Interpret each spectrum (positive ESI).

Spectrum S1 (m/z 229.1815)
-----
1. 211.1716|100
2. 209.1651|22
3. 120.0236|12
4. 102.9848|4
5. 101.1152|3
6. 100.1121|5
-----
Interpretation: Tentative composition C12H23N2O2+. What was isolated is the M+2 isotope of that ion. RT = 14.4 min

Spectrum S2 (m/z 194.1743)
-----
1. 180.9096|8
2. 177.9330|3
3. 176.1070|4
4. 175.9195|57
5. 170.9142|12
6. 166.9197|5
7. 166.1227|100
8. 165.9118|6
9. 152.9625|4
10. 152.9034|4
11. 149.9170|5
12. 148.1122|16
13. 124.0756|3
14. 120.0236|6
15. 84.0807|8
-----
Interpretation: No formula scored well. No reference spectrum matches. RT = 16.4 min

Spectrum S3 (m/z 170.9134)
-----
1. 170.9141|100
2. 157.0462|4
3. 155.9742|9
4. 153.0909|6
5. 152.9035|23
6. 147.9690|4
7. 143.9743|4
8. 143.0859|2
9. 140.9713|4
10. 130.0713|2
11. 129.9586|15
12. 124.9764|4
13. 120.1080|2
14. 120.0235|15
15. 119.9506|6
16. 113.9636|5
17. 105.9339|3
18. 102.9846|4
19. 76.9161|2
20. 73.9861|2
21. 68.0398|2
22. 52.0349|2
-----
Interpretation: Reads as inorganic or metal-containing ion. RT = 17.1 min

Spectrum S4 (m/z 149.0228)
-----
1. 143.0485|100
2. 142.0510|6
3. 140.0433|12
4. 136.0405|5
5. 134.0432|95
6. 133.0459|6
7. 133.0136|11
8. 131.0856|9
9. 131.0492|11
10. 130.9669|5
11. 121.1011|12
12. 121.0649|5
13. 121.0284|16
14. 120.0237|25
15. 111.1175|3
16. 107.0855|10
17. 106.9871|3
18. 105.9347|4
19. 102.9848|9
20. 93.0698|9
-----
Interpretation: Tentative composition C8H5O3+. This spectrum alone may not be enough to confirm it. Some main peaks are unassigned, so the spectrum may be mixed. RT = 15.4 min

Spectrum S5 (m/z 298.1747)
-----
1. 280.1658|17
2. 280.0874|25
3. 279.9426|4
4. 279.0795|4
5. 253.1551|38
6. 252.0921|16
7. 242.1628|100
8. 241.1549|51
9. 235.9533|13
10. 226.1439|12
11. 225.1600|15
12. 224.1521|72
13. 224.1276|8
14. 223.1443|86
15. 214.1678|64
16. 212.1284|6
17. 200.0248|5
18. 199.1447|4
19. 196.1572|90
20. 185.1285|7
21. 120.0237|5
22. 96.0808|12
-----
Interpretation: Mass differences fit H2O to 280.1658, C2H5NO2 to 223.1443. Tentative formulas, best first: C14H24N3O4+ (score 0.64, explains 81%). If right, neutral C14H23N3O4, [M+H]+. Under C14H24N3O4+: assigned ions: 280.1658 C14H22N3O3+, 253.1551 C13H21N2O3+, 241.1549 C12H21N2O3+, 226.1439 C12H20NO3+, 225.1600 C12H21N2O2+, 224.1276 C12H18NO3+, 223.1443 C12H19N2O2+, 212.1284 C11H18NO3+, 199.1447 C10H19N2O2+, 185.1285 C9H17N2O2+, 96.0808 C6H10N+. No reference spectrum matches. RT = 14.3 min

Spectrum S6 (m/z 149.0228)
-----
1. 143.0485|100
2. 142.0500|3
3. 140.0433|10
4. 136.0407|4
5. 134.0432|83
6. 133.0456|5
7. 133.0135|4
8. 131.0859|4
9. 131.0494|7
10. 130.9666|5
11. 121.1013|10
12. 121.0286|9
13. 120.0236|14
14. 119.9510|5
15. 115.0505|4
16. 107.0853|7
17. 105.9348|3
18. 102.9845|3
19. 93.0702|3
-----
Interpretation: Tentative composition C8H5O3+. This spectrum alone may not be enough to confirm it. Some main peaks are unassigned, so the spectrum may be mixed. RT = 14.9 min

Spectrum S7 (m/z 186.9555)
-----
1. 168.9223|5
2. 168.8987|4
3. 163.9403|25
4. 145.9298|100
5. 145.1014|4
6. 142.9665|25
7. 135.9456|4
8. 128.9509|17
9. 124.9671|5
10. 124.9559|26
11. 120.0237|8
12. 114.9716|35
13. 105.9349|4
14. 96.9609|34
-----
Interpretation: Reads as inorganic or metal-containing ion. RT = 15.4 min

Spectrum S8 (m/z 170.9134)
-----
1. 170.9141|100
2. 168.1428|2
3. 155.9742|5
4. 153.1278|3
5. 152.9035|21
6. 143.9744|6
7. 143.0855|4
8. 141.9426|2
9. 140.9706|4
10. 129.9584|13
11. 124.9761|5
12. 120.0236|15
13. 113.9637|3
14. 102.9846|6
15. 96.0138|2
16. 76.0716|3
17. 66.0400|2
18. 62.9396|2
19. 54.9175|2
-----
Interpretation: Reads as inorganic or metal-containing ion. RT = 15.3 min

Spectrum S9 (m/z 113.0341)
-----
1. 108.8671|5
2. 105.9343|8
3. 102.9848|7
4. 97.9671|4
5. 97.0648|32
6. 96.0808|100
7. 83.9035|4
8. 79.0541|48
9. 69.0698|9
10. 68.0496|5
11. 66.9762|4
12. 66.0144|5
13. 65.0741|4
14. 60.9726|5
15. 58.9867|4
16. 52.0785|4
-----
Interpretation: Tentative composition C4H5N2O2+. Some main peaks are unassigned, so the spectrum may be mixed. RT = 16.8 min

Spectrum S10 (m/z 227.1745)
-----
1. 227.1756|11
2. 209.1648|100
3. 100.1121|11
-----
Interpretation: Likely formula C12H22N2O2 ([M+H]+, ion C12H23N2O2+). RT = 15.5 min.
Peaks: 100.1121: C6H14N+; 209.1648: C12H21N2O+ (H2O lost); 227.1756: C12H23N2O2+ (precursor)
Structure candidates for C12H22N2O2 [M+H]+, most likely first: 1,8-diazacyclotetradecane-2,7-dione, O=C1CCCCC(=O)NCCCCCCN1 (0.12); something else (0.88)

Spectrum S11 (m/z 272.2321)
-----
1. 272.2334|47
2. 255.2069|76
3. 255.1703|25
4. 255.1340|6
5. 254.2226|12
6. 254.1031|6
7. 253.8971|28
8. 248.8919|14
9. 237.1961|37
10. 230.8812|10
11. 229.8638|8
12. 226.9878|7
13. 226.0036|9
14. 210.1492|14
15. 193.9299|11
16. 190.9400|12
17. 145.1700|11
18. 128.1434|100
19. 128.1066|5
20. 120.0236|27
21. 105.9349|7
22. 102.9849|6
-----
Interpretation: Mass differences fit NH3 to 255.2069, H2O to 254.2226, H2O + NH3 to 237.1961. Tentative formulas, best first: C14H30N3O2+ (score 0.85, explains 38%). If right, neutral C14H29N3O2, [M+H]+. Under C14H30N3O2+: fragment formulas: 255.2069 C14H27N2O2+, 254.2226 C14H28N3O+, 237.1961 C14H25N2O+, 145.1700 C8H21N2+, 128.1434 C8H18N+, 128.1066 C7H14NO+. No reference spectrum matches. RT = 15.1 min

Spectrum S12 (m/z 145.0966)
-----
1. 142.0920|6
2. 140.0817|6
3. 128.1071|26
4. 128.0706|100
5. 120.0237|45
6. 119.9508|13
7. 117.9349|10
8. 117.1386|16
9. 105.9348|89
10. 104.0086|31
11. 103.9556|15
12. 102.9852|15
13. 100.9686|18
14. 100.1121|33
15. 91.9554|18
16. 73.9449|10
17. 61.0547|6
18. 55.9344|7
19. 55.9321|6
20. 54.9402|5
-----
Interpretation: Likely formula C6H12N2O2 ([M+H]+, ion C6H13N2O2+). Some main peaks are unassigned, so the spectrum may be mixed. RT = 16.8 min

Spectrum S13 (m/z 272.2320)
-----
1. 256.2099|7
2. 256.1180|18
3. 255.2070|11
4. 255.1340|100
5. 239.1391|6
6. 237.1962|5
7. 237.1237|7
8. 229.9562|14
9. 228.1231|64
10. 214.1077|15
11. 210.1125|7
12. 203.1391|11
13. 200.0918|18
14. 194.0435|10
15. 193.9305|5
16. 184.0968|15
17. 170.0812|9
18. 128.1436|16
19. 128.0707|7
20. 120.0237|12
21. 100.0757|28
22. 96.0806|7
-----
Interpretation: Mass differences fit NH3 to 255.2070. No formula scored well. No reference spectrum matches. RT = 13.9 min

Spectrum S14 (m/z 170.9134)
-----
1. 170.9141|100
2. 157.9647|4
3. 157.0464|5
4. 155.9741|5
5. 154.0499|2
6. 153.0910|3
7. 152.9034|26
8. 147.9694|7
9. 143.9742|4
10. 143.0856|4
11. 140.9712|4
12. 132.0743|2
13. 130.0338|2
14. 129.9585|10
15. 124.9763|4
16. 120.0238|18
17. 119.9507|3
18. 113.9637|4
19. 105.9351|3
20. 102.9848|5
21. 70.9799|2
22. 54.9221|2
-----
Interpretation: Reads as inorganic or metal-containing ion. RT = 15.9 min

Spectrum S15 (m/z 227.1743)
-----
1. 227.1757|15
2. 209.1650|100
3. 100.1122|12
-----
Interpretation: Likely formula C12H22N2O2 ([M+H]+, ion C12H23N2O2+). RT = 13.9 min.
Peaks: 100.1122: C6H14N+; 209.1650: C12H21N2O+ (H2O lost); 227.1757: C12H23N2O2+ (precursor)
Structure candidates for C12H22N2O2 [M+H]+, most likely first: 1,8-diazacyclotetradecane-2,7-dione, O=C1CCCCC(=O)NCCCCCCN1 (0.12); something else (0.88)

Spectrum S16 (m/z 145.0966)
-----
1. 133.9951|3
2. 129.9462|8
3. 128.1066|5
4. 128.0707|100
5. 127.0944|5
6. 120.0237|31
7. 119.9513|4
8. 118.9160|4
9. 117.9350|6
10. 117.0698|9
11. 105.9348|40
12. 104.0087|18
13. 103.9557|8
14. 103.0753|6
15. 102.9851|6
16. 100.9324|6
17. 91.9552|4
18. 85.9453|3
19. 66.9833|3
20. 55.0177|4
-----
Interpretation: Likely formula C6H12N2O2 ([M+H]+, ion C6H13N2O2+). RT = 16.0 min.
Peaks: 55.0177: C3H3O+ (C3H10N2O lost); 103.0753: C5H11O2+ (CH2N2 lost); 128.0707: C6H10NO2+ (NH3 lost)
Structure candidates for C6H12N2O2 [M+H]+, most likely first: Adipamide, NC(=O)CCCCC(N)=O (0.15); 3-methylpentanediamide, CC(CC(N)=O)CC(N)=O (0.03); something else (0.82)

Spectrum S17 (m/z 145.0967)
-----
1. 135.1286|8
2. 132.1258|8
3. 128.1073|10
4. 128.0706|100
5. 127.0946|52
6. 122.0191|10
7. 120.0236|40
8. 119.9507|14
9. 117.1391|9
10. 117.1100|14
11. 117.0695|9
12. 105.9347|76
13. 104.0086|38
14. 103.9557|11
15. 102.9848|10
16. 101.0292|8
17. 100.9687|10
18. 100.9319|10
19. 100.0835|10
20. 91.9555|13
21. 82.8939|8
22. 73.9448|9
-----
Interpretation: The ion is C6H13N2O2+. Some main peaks are unassigned, so the spectrum may be mixed. RT = 14.9 min

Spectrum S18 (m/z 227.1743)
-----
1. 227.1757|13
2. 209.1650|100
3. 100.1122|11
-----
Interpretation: Likely formula C12H22N2O2 ([M+H]+, ion C12H23N2O2+). RT = 14.3 min.
Peaks: 100.1122: C6H14N+; 209.1650: C12H21N2O+ (H2O lost); 227.1757: C12H23N2O2+ (precursor)
Structure candidates for C12H22N2O2 [M+H]+, most likely first: 1,8-diazacyclotetradecane-2,7-dione, O=C1CCCCC(=O)NCCCCCCN1 (0.12); something else (0.88)

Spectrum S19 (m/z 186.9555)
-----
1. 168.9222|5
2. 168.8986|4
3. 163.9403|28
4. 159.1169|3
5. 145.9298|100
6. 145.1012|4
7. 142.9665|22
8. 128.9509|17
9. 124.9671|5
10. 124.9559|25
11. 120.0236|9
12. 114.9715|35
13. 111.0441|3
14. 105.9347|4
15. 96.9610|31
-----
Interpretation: Reads as inorganic or metal-containing ion. RT = 17.2 min

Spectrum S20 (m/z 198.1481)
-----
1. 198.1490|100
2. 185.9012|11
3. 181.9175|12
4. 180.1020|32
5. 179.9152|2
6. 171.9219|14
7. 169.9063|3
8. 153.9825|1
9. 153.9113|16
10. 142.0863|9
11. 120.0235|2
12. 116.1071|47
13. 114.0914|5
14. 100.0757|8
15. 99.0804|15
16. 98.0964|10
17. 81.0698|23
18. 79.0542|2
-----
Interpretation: Likely formula C11H19NO2 ([M+H]+, ion C11H20NO2+). RT = 14.6 min.
Peaks: 81.0698: C6H9+; 98.0964: C6H12N+; 99.0804: C6H11O+ (C5H9NO lost); 100.0757: C5H10NO+ (C6H10O lost); 114.0914: C6H12NO+ (C5H8O lost); 116.1071: C6H14NO+ (C5H6O lost); 142.0863: C7H12NO2+ (C4H8 lost); 198.1490: C11H20NO2+ (precursor)
Structure candidates for C11H19NO2 [M+H]+, most likely first: C=CCCC(=O)NCCCCCC=O (in silico) (0.13); N-(3-hydroxy-2,2-dimethylcyclobutyl)-3-methylbut-2-enamide, CC(C)=CC(=O)NC1CC(O)C1(C)C (0.09); N-(4-hydroxycyclohexyl)-3-methylbut-2-enamide, CC(C)=CC(=O)NC1CCC(O)CC1 (0.03); something else (0.75)

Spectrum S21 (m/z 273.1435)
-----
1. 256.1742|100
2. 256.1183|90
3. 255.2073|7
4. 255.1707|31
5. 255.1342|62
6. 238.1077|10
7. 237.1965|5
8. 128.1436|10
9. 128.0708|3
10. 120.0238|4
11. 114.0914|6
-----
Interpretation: Mass differences fit NH3 to 256.1183, H2O to 255.1342. No formula scored well. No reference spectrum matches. RT = 16.6 min

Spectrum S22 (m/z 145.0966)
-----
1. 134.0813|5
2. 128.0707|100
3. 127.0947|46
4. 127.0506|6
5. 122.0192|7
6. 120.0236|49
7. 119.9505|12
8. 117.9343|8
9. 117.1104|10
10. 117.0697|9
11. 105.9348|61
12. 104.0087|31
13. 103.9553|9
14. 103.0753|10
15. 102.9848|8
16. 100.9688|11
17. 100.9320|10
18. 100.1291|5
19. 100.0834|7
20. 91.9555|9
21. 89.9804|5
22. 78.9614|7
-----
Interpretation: Likely formula C6H12N2O2 ([M+H]+, ion C6H13N2O2+). Some main peaks are unassigned, so the spectrum may be mixed. RT = 15.4 min

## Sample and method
Source given for the study: environmental samples
MS platform: LTQ Orbitrap Velos Pro
Preparation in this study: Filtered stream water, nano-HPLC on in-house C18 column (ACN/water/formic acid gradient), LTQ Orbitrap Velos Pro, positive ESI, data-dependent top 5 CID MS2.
Setting: Alex Branch stream
Health: hydraulic fracturing impacted
Material: stream water
Treatment: DBNPA biocide
Time: day 0
Microcosm type: abiotic
Data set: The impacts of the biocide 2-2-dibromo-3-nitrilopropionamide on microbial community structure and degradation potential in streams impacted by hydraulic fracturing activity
